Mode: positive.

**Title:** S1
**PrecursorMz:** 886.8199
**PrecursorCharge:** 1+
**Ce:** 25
537.523; 9999 "C35H69O3+"
603.534; 8573 "C39H71O4+"
589.528; 7133
85.102; 6772 "C6H13+"
613.557; 5454 "C41H73O3+"
95.086; 4975 "C7H11+"
81.070; 4675 "C6H9+"
629.548; 3786
599.503; 3720
601.518; 3667 "C39H69O4+"
109.101; 3371 "C8H13+"
627.535; 3340
563.539; 3073 "C37H71O3+"
97.101; 2866 "C7H13+"
83.086; 2744 "C6H11+"
587.522; 2206
123.117; 2020 "C9H15+"
121.101; 1936 "C9H13+"
264.268; 1759 "C18H34N+"
135.117; 1722 "C10H15+"
111.117; 1483 "C8H15+"
315.268; 1378 "C22H35O+"
93.070; 1269 "C7H9+"
575.501; 1205
565.555; 1200 "C37H73O3+"
263.237; 1162 "C18H31O+"
107.086; 1067 "C8H11+"
137.132; 1061 "C10H17+"
ID: C57H108NO5+; most likely C57H104O5 as [M+NH4]+. No structure assigned. Observed at 17.2 min.

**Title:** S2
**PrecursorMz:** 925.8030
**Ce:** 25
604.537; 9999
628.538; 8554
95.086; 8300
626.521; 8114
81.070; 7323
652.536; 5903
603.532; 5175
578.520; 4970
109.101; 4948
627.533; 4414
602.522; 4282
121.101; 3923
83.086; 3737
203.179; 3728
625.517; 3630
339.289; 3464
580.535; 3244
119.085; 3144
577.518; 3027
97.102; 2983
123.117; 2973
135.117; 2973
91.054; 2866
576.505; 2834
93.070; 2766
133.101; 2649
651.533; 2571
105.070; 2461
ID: Composition C59H106NO6+; not identified further. Class: Glycerolipids. The selected precursor is its M+1 isotope peak. Observed at 17.2 min.

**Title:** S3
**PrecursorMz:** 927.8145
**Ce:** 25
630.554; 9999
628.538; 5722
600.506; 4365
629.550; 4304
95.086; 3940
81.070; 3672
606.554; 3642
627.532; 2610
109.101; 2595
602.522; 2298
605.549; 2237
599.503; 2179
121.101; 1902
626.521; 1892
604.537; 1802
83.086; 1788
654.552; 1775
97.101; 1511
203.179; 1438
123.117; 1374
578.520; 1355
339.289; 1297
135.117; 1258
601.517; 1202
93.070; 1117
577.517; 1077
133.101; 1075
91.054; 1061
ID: Composition C59H108NO6+; not identified further. The selected precursor is its M+1 isotope peak. Observed at 17.2 min.

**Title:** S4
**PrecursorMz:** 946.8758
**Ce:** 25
88.112; 9999
601.518; 5781
649.516; 2182
81.070; 1985 "C6H9+"
95.086; 1754 "C7H11+"
599.502; 1383
647.492; 1194
121.101; 1045 "C9H13+"
109.101; 1008 "C8H13+"
93.070; 780 "C7H9+"
135.117; 734 "C10H15+"
91.055; 690 "C7H7+"
83.086; 680 "C6H11+"
107.086; 632 "C8H11+"
123.117; 622 "C9H15+"
119.085; 584 "C9H11+"
133.101; 555 "C10H13+"
97.101; 529 "C7H13+"
265.252; 529 "C18H33O+"
149.132; 522 "C11H17+"
131.085; 511 "C10H11+"
337.272; 496
105.070; 481 "C8H9+"
79.055; 469 "C6H7+"
161.132; 466 "C12H17+"
263.235; 446
147.116; 439 "C11H15+"
339.288; 429
ID: Ion formula probably C60H116NO6+. A better scan would help confirm this. Observed at 17.2 min.

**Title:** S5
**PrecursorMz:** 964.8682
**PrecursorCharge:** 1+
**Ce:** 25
102.128; 9999 "C6H16N+"
85.102; 2873 "C6H13+"
643.602; 2306 "C43H79O3+"
103.131; 2179
615.570; 1756 "C41H75O3+"
97.101; 1705 "C7H13+"
83.086; 1548 "C6H11+"
617.585; 1526 "C41H77O3+"
667.601; 1501 "C45H79O3+"
589.554; 1283 "C39H73O3+"
81.070; 1207 "C6H9+"
95.086; 1196 "C7H11+"
111.117; 966 "C8H15+"
641.586; 828 "C43H77O3+"
109.101; 754 "C8H13+"
121.101; 658 "C9H13+"
203.179; 645 "C15H23+"
677.550; 617
133.101; 478 "C10H13+"
88.112; 470 "C5H14N+"
119.086; 459 "C9H11+"
93.070; 449 "C7H9+"
99.117; 442 "C7H15+"
135.116; 430 "C10H15+"
91.055; 424 "C7H7+"
123.117; 409 "C9H15+"
287.235; 398
131.085; 389
ID: Ion formula probably C63H114NO5+. Another ion of the same compound would help confirm this. Observed at 17.2 min.

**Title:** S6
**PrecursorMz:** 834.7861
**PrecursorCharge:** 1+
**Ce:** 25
577.518; 9999 "C37H69O4+"
184.073; 2517 "C9H12O4+•"
551.502; 2206 "C35H67O4+"
95.086; 970 "C7H11+"
240.268; 866 "C16H34N+"
81.070; 674 "C6H9+"
83.086; 655 "C6H11+"
109.101; 597 "C8H13+"
85.102; 582 "C6H13+"
239.236; 575 "C16H31O+"
561.523; 518 "C37H69O3+"
97.101; 476 "C7H13+"
537.526; 456 "C35H69O3+"
265.252; 451 "C18H33O+"
575.503; 427
123.117; 339
111.117; 255
121.101; 244
135.117; 228
ID: Ion formula probably C53H104NO5+. Observed at 17.2 min.

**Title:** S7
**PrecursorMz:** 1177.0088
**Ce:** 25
601.518; 9999
575.502; 5746
599.503; 5717
879.742; 4538
95.086; 4475 "C7H11+"
81.070; 4211 "C6H9+"
877.726; 4021 "C55H98NaO6+"
903.742; 3322 "C57H100NaO6+"
109.101; 3195 "C8H13+"
577.517; 3156
121.101; 2412 "C9H13+"
831.743; 2394
135.117; 2165 "C10H15+"
597.487; 2162
623.502; 2053
83.086; 2051 "C6H11+"
123.117; 1875 "C9H15+"
339.288; 1799 "C19H40NaO3+"
337.273; 1770
855.741; 1750 "C53H100NaO6+"
131.085; 1706 "C10H11+"
93.070; 1692 "C7H9+"
107.086; 1529 "C8H11+"
97.102; 1522 "C7H13+"
133.101; 1492 "C10H13+"
119.086; 1438 "C9H11+"
79.055; 1229 "C6H7+"
261.221; 1180 "C18H29O+"
ID: Ion formula probably C73H135NNaO8+. Another ion of the same compound would help confirm this. Observed at 17.2 min.

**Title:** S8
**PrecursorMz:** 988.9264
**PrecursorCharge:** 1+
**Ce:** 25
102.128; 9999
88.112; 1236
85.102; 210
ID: Ion formula probably C63H122NO6+. Observed at 17.2 min.

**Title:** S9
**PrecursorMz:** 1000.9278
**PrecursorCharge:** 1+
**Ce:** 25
88.112; 9999
102.128; 665
601.518; 573 "C39H69O4+"
575.502; 236
ID: Ion formula probably C64H122NO6+. A better scan would help confirm this. Observed at 17.2 min.

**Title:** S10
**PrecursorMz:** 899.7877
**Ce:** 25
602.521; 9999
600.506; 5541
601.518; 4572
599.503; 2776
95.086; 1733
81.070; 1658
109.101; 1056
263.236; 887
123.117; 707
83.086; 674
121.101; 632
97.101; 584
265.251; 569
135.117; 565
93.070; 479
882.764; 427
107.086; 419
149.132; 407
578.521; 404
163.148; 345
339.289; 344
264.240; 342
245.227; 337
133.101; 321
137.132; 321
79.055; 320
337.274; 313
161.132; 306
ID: Composition C57H104NO6+; not identified further. The selected precursor is its M+1 isotope peak. Observed at 17.2 min.

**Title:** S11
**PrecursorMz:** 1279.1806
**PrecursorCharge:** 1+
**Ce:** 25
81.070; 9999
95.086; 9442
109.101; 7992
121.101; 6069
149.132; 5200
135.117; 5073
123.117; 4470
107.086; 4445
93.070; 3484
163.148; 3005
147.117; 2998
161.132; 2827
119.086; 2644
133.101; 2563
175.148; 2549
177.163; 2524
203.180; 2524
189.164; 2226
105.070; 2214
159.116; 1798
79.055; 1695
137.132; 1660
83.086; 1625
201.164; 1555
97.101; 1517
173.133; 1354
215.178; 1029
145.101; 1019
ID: Small ions: 173.133 C13H17+, 159.116 C12H15+, 149.132 C11H17+, 147.117 C11H15+, 137.132 C10H17+, 135.117 C10H15+, 133.101 C10H13+, 123.117 C9H15+, 121.101 C9H13+, 119.086 C9H11+, 109.101 C8H13+, 107.086 C8H11+, 105.070 C8H9+, 97.101 C7H13+, 95.086 C7H11+, 93.070 C7H9+, 83.086 C6H11+, 81.070 C6H9+, 79.055 C6H7+. Observed at 17.3 min.

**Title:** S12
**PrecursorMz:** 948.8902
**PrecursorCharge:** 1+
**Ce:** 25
88.112; 9999
603.533; 1470
601.517; 1013
649.514; 881
102.128; 803
95.086; 760 "C7H11+"
651.528; 759
81.070; 728 "C6H9+"
121.101; 401 "C9H13+"
109.101; 390
83.086; 294
135.117; 294
602.521; 283
123.117; 278
97.102; 274
599.502; 263
339.288; 260
93.070; 256
79.055; 243
91.055; 239
133.101; 236
265.252; 226
107.086; 202
ID: Ion formula probably C60H118NO6+. A better scan would help confirm this. Observed at 17.3 min.

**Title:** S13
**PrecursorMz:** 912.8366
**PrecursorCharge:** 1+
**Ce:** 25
655.565; 9999 "C43H75O4+"
627.534; 4360 "C41H71O4+"
85.102; 4262 "C6H13+"
565.555; 3545 "C37H73O3+"
95.086; 2461 "C7H11+"
81.070; 2109 "C6H9+"
563.538; 1941
591.572; 1787 "C39H75O3+"
599.503; 1763 "C39H67O4+"
615.534; 1582 "C40H71O4+"
639.570; 1543 "C43H75O3+"
629.550; 1521 "C41H73O4+"
83.086; 1431 "C6H11+"
97.101; 1368 "C7H13+"
109.101; 1271 "C8H13+"
121.101; 1130 "C9H13+"
613.558; 1048 "C41H73O3+"
93.070; 946 "C7H9+"
593.586; 928 "C39H77O3+"
625.519; 868
135.117; 834 "C10H15+"
203.179; 826
99.117; 790 "C7H15+"
653.551; 785
107.086; 735 "C8H11+"
111.117; 723 "C8H15+"
611.536; 704
133.101; 691 "C10H13+"
ID: Ion formula probably C59H110NO5+. Observed at 17.3 min.

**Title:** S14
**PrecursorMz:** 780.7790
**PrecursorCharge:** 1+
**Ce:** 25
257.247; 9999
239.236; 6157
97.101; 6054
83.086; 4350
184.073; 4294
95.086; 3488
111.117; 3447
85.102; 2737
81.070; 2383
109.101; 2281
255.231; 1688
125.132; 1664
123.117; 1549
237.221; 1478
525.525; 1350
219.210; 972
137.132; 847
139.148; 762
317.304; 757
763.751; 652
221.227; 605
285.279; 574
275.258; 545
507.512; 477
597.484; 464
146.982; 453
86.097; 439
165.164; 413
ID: Small ions: 139.148 C10H19+, 137.132 C10H17+, 125.132 C9H17+, 123.117 C9H15+, 111.117 C8H15+, 109.101 C8H13+, 97.101 C7H13+, 95.086 C7H11+, 85.102 C6H13+, 83.086 C6H11+, 81.070 C6H9+. Observed at 17.3 min.

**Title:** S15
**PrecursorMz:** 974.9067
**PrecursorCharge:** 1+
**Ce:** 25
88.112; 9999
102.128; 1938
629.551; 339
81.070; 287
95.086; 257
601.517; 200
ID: Ion formula probably C62H120NO6+. Class: Glycerolipids. Observed at 17.3 min.

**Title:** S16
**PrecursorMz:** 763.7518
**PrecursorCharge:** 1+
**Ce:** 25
257.247; 9999 "C16H33O2+"
97.101; 5576 "C7H13+"
83.086; 5244 "C6H11+"
239.236; 4292 "C16H31O+"
95.086; 4043 "C7H11+"
111.117; 3383 "C8H15+"
85.102; 3169 "C6H13+"
81.070; 2844 "C6H9+"
109.101; 2558 "C8H13+"
184.073; 1847
623.503; 1716
123.117; 1670 "C9H15+"
237.221; 1658 "C16H29O+"
125.132; 1571 "C9H17+"
219.211; 1251 "C16H27+"
255.231; 1170
137.132; 985 "C10H17+"
317.304; 911 "C19H41O3+"
102.128; 837
285.278; 657 "C18H37O2+"
525.524; 618 "C34H69O3+"
275.257; 579 "C16H35O3+"
139.148; 482 "C10H19+"
89.060; 453
135.116; 427 "C10H15+"
103.075; 424 "C5H11O2+"
221.226; 423 "C16H29+"
267.268; 419 "C18H35O+"
ID: Ion formula probably C50H99O4+. Observed at 17.3 min.

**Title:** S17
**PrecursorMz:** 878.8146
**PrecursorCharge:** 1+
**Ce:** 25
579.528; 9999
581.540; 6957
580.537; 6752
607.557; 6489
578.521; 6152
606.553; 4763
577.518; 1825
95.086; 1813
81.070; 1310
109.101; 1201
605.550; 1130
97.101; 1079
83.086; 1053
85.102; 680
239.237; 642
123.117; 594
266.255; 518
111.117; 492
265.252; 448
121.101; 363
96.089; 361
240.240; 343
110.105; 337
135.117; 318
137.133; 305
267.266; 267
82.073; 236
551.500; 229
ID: Composition C55H108NO6+; not identified further. Observed at 17.3 min.

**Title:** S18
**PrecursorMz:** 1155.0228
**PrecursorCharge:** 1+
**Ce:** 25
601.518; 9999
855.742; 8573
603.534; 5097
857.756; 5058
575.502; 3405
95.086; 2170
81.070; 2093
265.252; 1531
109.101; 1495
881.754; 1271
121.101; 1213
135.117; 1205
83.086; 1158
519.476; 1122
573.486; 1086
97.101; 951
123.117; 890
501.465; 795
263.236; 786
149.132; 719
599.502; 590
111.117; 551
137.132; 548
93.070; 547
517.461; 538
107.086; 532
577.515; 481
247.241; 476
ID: Composition C73H136NO8+; not identified further. Observed at 17.3 min.

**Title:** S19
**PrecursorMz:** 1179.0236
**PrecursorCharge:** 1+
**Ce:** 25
601.518; 9999
879.742; 7441 "C57H99O6+"
599.502; 6728
881.757; 6249 "C57H101O6+"
95.086; 4931 "C7H11+"
603.533; 4343
625.518; 4116
81.070; 3938 "C6H9+"
857.756; 3930
109.101; 2856 "C8H13+"
905.756; 2641
575.502; 2385
121.101; 2270 "C9H13+"
83.086; 2106 "C6H11+"
135.117; 2104 "C10H15+"
339.289; 2073 "C21H39O3+"
123.117; 1871 "C9H15+"
577.517; 1809
265.252; 1761 "C18H33O+"
97.101; 1742 "C7H13+"
263.236; 1572 "C18H31O+"
149.132; 1448 "C11H17+"
93.070; 1439 "C7H9+"
133.101; 1422 "C10H13+"
597.486; 1422
203.179; 1388 "C15H23+"
261.221; 1318 "C18H29O+"
107.086; 1252 "C8H11+"
ID: C75H136NO8+; most likely C75H132O8 as [M+NH4]+. No structure assigned. Observed at 17.3 min.
Chance of each structure for C75H132O8 [M+NH4]+: CCC=CCC=CCC=CCCCCCCCC(=O)OC(COC(=O)CCCCCCCC=CCC=CCCCCC)COC(=O)CCCCCC(CCCCCCCCCCC)OC(=O)CCCCCCCC=CCCCCCCCC (in silico), p=8%; CCC=CCC=CCC=CCCCCCCCC(=O)OC(CCCCCCCCCCCCC)CCCC(=O)OCC(COC(=O)CCCCCCCC=CCCCCCCCC)OC(=O)CCCCCCCC=CCC=CCCCCC (in silico), p=4%; CCCCCC=CCC=CCCCCCCCC(=O)OCC(COC(=O)CCCCCCCC=CCC(CCCCCC)OC(=O)CCCCCCCC=CCCCCCCCC)OC(=O)CCCCCCCC=CCC=CCCCCC (in silico), p=3%; something else, p=85%

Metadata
Organism or sample type: Mus musculus
Mass spectrometer: Thermo Q Exactive Plus Orbitrap
Study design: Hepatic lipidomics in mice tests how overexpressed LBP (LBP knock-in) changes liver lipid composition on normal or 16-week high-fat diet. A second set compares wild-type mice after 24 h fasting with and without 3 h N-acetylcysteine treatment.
This injection: genotype: wild type; method: positive mode, reversed phase C18; treatment: 24 h fasting, no NAC; material: liver; chromatography: Reversed phase; ACQUITY UPLC CSH C18 (100 x 2.1mm,1.7um)
Dataset: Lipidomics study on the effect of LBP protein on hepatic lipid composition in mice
